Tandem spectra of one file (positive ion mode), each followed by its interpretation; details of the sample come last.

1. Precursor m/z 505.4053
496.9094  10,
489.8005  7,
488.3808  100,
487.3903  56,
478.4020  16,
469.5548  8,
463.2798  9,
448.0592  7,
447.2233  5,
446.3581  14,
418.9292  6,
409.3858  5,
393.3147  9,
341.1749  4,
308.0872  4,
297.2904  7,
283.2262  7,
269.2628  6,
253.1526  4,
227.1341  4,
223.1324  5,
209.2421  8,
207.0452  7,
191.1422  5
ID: Best ion formula, uncertain: C30H53N2O4+. RT 5357 s.

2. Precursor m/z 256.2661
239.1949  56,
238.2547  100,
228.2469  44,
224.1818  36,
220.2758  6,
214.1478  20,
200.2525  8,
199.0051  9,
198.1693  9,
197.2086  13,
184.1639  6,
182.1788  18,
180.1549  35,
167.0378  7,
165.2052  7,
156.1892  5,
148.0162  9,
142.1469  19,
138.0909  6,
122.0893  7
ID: Best ion formula, uncertain: C16H34NO+. Much of the strong signal is not assigned to this ion. RT 5400 s.

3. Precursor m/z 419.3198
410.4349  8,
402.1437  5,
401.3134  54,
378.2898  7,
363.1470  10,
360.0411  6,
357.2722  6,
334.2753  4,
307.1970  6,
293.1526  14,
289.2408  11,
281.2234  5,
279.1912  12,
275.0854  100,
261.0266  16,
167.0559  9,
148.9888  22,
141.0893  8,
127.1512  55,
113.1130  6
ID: Best ion formula, uncertain: C26H43O4+. Much of the strong signal is not assigned to this ion. RT 5404 s.

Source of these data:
Source: Mus musculus
Mass spectrometer: LTQ Orbitrap Velos
Preparation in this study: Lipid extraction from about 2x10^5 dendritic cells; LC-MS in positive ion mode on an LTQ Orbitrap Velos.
Material: dendritic cells
Method: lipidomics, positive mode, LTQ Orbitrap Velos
Time: 12 h
Treatment: mock inoculum
Dataset: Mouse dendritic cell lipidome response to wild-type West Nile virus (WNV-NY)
